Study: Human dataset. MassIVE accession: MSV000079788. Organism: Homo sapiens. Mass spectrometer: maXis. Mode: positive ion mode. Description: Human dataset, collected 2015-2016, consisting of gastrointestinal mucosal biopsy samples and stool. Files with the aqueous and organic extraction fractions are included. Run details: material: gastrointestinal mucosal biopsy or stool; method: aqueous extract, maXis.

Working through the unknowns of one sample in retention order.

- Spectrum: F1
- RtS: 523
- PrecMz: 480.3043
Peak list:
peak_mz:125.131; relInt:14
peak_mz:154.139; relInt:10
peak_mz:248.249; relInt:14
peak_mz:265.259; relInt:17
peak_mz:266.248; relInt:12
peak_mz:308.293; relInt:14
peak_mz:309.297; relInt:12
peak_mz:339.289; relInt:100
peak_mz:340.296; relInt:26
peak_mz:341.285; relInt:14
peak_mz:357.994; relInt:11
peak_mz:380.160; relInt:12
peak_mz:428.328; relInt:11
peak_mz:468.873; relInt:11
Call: Likely formula C23H46NO7P ([M+H]+, ion C23H47NO7P+). Likely class: Glycerophospholipids. This scan alone may not settle the call.

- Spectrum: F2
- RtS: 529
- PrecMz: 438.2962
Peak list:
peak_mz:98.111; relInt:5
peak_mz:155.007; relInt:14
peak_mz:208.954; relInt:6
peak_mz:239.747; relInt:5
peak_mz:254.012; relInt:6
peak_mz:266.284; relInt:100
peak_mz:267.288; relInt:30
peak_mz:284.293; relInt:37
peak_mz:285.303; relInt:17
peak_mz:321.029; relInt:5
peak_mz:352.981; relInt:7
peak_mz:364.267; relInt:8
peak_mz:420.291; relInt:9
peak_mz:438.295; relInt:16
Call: Likely formula C21H44NO6P ([M+H]+, ion C21H45NO6P+). Likely class: Glycerophospholipids. This scan alone may not settle the call.

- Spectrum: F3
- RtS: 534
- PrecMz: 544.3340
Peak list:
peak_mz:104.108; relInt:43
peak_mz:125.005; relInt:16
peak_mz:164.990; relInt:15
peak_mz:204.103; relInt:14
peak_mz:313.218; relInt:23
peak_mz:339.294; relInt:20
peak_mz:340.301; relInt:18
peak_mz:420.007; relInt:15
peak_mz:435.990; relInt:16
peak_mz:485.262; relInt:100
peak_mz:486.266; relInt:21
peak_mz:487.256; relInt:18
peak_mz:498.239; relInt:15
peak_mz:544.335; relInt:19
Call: Peaks explained: 485.262 C23H43NaO7P+, 340.301 C24H38N+, 104.108 C5H14NO+. Tentatively the lipid LPC 18:1 (C26H52NO7P, [M+Na]+).

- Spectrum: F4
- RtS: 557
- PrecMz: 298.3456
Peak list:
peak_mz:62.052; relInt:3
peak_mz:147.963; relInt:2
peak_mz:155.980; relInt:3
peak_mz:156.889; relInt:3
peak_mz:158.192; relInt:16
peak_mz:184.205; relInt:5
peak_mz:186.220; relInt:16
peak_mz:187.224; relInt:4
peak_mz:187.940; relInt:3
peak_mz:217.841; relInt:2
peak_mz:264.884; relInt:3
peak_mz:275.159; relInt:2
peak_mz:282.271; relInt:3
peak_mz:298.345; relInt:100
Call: Peaks explained: 186.220 C12H28N+, 184.205 C12H26N+. Ion formula probably C20H44N+.

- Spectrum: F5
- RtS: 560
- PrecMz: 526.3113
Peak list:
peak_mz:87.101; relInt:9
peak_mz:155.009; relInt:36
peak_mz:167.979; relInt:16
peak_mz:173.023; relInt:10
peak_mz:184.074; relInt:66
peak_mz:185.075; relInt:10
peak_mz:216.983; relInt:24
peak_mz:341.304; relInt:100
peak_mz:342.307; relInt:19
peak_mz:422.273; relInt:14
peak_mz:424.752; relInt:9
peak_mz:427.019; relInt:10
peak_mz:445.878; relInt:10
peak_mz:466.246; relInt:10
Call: Peaks explained: 341.304 C21H41O3+, 184.074 C5H15NO4P+, 155.009 C3H8O5P+. Tentatively the lipid LPS 18:0 (C24H48NO9P, [M+H]+).

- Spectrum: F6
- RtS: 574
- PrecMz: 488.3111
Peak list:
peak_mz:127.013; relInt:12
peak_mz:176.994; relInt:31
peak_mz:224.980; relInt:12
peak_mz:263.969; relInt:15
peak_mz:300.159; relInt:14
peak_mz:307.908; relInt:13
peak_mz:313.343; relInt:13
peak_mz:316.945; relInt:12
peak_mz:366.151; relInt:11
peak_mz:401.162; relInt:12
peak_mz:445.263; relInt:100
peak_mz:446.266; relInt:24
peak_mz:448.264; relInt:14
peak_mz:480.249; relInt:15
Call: Ion formula probably C23H48NNaO6P+. Much of the strong signal is not assigned to this ion.

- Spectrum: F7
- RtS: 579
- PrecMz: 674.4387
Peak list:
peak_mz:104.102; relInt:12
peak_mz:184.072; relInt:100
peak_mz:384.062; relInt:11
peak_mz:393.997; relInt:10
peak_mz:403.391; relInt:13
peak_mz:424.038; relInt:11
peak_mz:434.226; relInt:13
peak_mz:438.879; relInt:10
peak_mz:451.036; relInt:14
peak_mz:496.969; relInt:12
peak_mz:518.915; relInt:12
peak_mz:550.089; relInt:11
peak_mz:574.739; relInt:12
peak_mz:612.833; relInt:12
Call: Main product ions: 434.226 C20H37NO7P+, 403.391 C28H51O+, 184.072 C5H15NO4P+. Likely the lipid PS 29:1 (C35H66NO10P, [M+H-H2O]+).

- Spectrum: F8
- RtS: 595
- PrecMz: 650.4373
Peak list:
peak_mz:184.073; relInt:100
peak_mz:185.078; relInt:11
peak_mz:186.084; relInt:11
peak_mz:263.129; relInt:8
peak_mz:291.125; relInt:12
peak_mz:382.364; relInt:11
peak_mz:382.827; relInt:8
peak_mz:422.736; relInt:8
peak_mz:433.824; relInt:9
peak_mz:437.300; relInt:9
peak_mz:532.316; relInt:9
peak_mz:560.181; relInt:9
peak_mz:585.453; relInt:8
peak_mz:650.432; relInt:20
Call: Fragment formulas: 437.300 C22H46O6P+, 184.073 C5H15NO4P+. Likely the lipid PC 25:1;O (C33H64NO9P, [M+H]+).

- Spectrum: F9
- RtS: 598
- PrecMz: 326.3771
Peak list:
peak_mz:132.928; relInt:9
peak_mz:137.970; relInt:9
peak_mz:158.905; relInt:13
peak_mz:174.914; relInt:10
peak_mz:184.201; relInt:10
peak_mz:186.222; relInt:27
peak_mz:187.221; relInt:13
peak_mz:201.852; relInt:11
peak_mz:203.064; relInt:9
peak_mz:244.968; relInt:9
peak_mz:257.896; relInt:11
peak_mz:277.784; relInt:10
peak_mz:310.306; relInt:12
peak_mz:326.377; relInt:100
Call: Ion formula probably C22H48N+.

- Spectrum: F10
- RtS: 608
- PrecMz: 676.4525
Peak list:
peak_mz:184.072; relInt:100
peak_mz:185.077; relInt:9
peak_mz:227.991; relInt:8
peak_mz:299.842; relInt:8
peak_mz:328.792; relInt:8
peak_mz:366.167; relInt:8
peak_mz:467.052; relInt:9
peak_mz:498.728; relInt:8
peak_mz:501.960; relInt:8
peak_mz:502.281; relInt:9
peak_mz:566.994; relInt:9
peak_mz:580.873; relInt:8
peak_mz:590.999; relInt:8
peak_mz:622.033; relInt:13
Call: Ion formula probably C35H67NO9P+. Likely class: Glycerophospholipids.

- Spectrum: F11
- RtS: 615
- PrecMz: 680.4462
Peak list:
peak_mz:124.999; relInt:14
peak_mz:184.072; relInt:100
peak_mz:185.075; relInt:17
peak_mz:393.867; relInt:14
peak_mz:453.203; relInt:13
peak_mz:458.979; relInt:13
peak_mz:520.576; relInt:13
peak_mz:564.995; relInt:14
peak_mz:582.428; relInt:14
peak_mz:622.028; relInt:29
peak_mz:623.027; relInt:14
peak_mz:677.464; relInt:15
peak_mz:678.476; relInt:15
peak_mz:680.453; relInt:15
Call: Fragments: 582.428 C33H61NO5P+, 184.072 C5H15NO4P+, 124.999 C2H6O4P+. Ion formula probably C34H67NO10P+. Much of the strong signal is not assigned to this ion.

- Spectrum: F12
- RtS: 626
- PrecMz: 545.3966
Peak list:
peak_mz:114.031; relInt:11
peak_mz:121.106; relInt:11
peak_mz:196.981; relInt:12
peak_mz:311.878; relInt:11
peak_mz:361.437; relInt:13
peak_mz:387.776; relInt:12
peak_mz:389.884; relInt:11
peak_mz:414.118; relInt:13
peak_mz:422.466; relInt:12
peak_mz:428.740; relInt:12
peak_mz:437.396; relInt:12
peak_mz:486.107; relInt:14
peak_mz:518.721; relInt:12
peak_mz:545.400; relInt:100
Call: Ion formula probably C28H58NaO8+. Another ion of the same compound would help confirm this. Much of the strong signal is not assigned to this ion.

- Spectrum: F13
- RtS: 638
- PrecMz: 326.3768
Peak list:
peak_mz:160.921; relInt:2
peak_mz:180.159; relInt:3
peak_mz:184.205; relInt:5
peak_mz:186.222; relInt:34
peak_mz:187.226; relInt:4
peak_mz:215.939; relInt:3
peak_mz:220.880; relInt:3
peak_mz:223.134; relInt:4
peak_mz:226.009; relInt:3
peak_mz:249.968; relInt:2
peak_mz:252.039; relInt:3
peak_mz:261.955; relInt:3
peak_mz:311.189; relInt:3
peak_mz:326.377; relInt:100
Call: Fragments: 186.222 C12H28N+, 184.205 C12H26N+. [M]+ of C22H48N; a weak lead is Didecyl-dimethylammonium, CCCCCCCCCC[N+](C)(C)CCCCCCCCCC or something close to it. Likely class: Organonitrogen compounds.
Possible structures for C22H48N [M]+ (probability): Didecyl-dimethylammonium, CCCCCCCCCC[N+](C)(C)CCCCCCCCCC (58%) | not listed (42%)

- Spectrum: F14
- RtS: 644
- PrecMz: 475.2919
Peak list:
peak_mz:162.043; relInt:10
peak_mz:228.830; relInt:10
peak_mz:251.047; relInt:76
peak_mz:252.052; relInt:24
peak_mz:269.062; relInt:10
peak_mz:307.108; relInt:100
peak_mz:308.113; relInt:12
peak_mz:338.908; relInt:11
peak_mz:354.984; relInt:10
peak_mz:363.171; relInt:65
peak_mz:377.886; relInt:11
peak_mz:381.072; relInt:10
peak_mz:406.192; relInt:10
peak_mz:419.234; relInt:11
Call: Ion formula probably C28H40N2NaO3+.

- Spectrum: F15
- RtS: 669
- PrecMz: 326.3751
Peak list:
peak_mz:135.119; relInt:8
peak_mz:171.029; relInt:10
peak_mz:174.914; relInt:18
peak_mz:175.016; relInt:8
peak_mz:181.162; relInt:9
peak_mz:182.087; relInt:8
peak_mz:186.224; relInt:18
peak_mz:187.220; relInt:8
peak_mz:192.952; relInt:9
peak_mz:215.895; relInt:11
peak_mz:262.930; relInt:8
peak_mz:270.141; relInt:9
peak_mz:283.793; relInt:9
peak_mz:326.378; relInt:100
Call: Ion formula probably C22H48N+. This scan alone may not settle the call.

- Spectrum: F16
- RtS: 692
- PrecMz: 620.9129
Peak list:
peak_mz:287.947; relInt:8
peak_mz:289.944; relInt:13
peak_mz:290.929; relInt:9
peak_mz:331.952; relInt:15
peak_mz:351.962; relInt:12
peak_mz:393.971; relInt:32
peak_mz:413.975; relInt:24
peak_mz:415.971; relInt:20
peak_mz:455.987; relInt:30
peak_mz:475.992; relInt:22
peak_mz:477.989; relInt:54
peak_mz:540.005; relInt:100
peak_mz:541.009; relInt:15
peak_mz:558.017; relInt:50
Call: Likely inorganic or metal-containing ion.

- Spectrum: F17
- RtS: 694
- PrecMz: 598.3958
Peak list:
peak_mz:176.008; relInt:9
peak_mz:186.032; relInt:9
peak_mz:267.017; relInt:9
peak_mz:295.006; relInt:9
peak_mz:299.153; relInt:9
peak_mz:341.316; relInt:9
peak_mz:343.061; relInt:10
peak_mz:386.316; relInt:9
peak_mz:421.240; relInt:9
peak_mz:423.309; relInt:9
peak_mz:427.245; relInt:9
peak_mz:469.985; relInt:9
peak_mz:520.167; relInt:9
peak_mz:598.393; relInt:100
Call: Ion formula probably C40H53O4+. What was isolated is the M+1 isotope of that ion.

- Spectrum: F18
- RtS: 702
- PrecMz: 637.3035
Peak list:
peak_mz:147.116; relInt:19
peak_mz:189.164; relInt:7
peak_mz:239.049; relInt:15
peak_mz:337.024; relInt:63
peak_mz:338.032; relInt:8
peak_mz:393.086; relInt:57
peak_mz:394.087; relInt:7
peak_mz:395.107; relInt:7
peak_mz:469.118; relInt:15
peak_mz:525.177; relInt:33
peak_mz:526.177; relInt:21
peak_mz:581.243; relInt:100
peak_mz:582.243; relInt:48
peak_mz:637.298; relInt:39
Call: Fragment formulas: 581.243 C29H43O8P2+, 525.177 C25H35O8P2+, 393.086 C15H23O8P2+, 147.116 C11H15+. Ion formula probably C33H51O8P2+.
Possible structures for C33H50O8P2 [M+H]+ (probability): CC(C)(C)c1ccc(OP2(=O)OCC3(CO2)COP(=O)(Oc2ccc(C(C)(C)C)cc2C(C)(C)C)OC3)c(C(C)(C)C)c1 (47%) | not listed (53%)

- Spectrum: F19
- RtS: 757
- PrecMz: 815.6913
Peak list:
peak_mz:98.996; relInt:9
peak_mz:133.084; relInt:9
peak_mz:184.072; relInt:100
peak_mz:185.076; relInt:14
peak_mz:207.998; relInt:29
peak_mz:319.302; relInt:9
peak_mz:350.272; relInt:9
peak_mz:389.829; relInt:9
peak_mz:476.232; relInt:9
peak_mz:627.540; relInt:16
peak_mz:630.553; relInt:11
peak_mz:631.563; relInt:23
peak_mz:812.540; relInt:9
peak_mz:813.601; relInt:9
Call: Ion formula probably C47H96N2O6P+. This scan alone may not settle the call.

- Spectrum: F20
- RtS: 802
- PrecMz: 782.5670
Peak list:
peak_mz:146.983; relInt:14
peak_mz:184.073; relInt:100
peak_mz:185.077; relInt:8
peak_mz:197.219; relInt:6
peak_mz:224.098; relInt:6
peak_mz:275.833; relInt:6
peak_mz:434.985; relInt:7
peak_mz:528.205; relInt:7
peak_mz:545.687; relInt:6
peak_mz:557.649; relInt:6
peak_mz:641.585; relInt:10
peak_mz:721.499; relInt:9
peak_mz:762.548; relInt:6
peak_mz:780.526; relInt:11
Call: Assigned ions: 641.585 C43H77O3+, 184.073 C5H15NO4P+, 146.983 C4H4O4P+. Likely the lipid PC 36:4 (C44H80NO8P, [M+H]+).

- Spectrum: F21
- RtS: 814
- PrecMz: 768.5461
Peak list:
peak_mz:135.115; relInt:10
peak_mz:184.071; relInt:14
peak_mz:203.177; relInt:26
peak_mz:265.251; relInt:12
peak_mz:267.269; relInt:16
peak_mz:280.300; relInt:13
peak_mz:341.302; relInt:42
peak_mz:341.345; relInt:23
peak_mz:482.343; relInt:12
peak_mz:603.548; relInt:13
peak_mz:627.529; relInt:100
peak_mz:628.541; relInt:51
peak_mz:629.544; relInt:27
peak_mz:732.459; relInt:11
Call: Fragments: 628.541 C37H75NO4P+, 341.302 C21H41O3+, 203.177 C15H23+. Ion formula probably C43H79NO8P+. Likely class: Glycerophospholipids.

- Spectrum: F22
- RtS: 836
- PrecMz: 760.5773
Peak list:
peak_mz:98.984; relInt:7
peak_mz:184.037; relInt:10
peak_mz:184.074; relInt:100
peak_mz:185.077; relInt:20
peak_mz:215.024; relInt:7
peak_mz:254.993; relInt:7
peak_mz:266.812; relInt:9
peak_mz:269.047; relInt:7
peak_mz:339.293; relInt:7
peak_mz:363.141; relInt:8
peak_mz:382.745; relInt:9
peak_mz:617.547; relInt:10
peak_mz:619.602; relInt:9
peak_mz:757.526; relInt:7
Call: Likely the lipid PC 34:1 (C42H82NO8P, [M+H]+). This scan alone may not settle the call.

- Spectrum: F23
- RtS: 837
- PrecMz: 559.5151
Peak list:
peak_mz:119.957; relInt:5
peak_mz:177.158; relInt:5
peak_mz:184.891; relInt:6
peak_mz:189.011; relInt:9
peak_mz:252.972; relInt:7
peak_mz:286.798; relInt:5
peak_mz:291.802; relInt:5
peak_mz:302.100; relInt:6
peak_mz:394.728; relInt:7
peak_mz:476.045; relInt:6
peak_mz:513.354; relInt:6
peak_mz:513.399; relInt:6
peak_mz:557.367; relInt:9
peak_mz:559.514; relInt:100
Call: The ion is C34H68N2NaO2+. Another ion of the same compound would help confirm this.

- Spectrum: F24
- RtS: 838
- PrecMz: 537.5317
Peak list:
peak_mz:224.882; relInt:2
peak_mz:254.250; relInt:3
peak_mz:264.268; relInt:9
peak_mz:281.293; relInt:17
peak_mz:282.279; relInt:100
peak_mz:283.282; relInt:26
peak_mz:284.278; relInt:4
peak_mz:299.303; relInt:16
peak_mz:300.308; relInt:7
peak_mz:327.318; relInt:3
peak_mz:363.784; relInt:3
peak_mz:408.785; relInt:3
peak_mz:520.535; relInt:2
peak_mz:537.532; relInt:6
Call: The ion is C34H69N2O2+. This scan alone may not settle the call.
Possible structures for C34H68N2O2 [M+H]+ (probability): N-(1-amino-3-hydroxyoctadec-4-en-2-yl)hexadecanamide, CCCCCCCCCCCCCC=CC(O)C(CN)NC(=O)CCCCCCCCCCCCCCC (6%) | N-[2-(hexadecanoylamino)ethyl]hexadecanamide, CCCCCCCCCCCCCCCC(=O)NCCNC(=O)CCCCCCCCCCCCCCC (5%) | not listed (89%)

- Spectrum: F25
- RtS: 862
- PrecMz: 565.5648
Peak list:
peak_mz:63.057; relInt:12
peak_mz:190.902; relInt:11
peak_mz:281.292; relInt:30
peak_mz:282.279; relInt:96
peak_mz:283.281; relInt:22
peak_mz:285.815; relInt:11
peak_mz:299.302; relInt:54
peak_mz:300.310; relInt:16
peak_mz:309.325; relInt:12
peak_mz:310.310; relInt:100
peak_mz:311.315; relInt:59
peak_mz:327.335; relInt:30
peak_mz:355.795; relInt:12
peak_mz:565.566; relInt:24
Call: Assigned ions: 327.335 C20H43N2O+, 310.310 C20H40NO+, 309.325 C20H41N2+, 299.302 C18H39N2O+, 282.279 C18H36NO+. Ion formula probably C36H73N2O2+.
Possible structures for C36H72N2O2 [M+H]+ (probability): N-[2-(hexadecanoylamino)ethyl]octadecanamide, CCCCCCCCCCCCCCCCCC(=O)NCCNC(=O)CCCCCCCCCCCCCCC (40%) | N-[4-(hexadecanoylamino)butyl]hexadecanamide, CCCCCCCCCCCCCCCC(=O)NCCCCNC(=O)CCCCCCCCCCCCCCC (5%) | not listed (55%)

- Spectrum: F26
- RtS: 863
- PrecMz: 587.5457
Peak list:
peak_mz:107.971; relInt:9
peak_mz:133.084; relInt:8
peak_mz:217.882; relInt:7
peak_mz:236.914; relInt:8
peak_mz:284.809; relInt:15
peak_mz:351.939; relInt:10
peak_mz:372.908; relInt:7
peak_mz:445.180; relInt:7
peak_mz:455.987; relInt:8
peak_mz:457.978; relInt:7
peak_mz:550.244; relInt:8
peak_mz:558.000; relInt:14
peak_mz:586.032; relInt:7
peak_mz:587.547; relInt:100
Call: Ion formula probably C36H72N2NaO2+. Another ion of the same compound would help confirm this.

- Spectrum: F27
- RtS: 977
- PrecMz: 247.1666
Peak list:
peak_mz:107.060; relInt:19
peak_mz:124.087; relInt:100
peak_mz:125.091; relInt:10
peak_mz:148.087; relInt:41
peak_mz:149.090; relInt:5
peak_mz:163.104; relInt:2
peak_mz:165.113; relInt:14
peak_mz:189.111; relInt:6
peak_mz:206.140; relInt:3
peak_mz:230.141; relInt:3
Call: Fragment formulas: 148.087 C8H10N3+, 124.087 C6H10N3+. Ion formula probably C12H19N6+.

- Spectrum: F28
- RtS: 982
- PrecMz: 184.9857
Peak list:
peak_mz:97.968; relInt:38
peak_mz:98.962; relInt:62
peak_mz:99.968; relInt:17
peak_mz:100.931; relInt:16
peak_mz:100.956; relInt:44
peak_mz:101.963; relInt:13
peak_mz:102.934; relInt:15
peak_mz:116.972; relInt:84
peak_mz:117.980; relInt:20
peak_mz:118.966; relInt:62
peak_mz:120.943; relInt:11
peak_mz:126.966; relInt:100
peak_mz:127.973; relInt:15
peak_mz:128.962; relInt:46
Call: Likely inorganic or metal-containing ion.

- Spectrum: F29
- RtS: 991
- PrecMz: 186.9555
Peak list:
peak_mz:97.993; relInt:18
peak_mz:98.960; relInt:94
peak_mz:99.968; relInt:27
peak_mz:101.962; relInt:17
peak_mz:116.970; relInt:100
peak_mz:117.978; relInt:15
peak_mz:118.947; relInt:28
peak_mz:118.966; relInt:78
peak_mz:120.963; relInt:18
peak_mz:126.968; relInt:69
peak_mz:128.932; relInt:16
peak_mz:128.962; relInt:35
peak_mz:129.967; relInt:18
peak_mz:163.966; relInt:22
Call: Likely inorganic or metal-containing ion.

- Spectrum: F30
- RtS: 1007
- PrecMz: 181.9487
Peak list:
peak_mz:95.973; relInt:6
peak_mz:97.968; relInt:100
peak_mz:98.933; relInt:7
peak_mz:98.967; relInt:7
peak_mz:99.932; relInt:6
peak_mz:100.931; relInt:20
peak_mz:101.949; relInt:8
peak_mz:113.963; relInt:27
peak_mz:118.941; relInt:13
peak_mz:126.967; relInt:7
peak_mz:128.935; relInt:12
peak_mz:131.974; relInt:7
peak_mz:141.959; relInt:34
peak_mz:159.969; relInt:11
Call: Likely inorganic or metal-containing ion.

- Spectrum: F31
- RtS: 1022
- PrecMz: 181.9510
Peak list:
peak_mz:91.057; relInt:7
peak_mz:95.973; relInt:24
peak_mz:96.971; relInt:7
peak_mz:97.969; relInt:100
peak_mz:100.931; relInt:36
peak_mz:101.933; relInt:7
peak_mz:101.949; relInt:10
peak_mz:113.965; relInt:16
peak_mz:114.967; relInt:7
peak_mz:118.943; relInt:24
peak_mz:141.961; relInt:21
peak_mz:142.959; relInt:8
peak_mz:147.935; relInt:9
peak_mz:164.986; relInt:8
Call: Likely inorganic or metal-containing ion.
